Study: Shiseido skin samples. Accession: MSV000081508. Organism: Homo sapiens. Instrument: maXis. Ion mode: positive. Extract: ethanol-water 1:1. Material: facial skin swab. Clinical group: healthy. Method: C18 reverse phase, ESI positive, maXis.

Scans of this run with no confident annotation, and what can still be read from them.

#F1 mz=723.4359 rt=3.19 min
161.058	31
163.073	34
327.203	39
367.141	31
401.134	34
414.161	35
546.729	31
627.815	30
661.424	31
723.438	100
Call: Best ion formula, uncertain: C32H67O17+. This scan alone may not settle the call. Much of the strong signal is not assigned to this ion.

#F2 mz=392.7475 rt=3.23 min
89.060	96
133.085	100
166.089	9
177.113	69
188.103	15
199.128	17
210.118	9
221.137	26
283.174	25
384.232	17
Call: Small ions: 89.060 C4H9O2+. No formula scored well. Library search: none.

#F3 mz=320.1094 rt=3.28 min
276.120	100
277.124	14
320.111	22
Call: Precursor loses CO2 to 276.120. Best ion formula, uncertain: C14H19NNaO6+. Estimated probability 0.72.

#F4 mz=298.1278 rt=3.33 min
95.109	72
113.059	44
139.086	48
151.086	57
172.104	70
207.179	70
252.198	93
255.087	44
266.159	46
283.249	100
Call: Best ion formula, uncertain: C14H20NO6+. This scan alone may not settle the call.

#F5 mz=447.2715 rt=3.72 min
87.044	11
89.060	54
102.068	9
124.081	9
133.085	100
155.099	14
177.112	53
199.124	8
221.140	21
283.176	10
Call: Small ions: 89.060 C4H9O2+, 87.044 C4H7O2+. No formula scored well. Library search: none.

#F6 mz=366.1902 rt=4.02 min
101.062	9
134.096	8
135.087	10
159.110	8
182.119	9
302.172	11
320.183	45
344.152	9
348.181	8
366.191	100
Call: Precursor loses H2O to 348.181, CH2O2 to 320.183, CH2O2 + H2O to 302.172. Best ion formula, uncertain: C19H28NO6+.

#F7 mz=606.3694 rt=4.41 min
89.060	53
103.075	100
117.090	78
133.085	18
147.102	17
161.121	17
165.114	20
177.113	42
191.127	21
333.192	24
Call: Small ions: 89.060 C4H9O2+. No formula scored well. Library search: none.

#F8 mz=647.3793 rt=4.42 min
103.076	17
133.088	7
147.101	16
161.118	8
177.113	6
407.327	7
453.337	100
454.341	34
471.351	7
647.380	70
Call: Likely CC1(C(=O)O)CCC2(C)CCC3(C)C(=CC(=O)C4C5(C)CCC(OC6OC(C(=O)O)C(O)C(O)C6O)C(C)(C)C5CCC43C)C2C1 or a close isomer (C36H54O10, [M+H]+). Estimated probability 0.79.
Structure candidates for C36H54O10 [M+H]+, most likely first: CC1(C(=O)O)CCC2(C)CCC3(C)C(=CC(=O)C4C5(C)CCC(OC6OC(C(=O)O)C(O)C(O)C6O)C(C)(C)C5CCC43C)C2C1, p=0.79 | CC1(C(=O)O)CCC2(C)CCC3(C)C(=CC(=O)C4C5(C)CCC(OC(=O)C(O)C(O)C(O)C(O)C=O)C(C)(C)C5CCC43C)C2C1, p=0.07 | something else, p=0.14
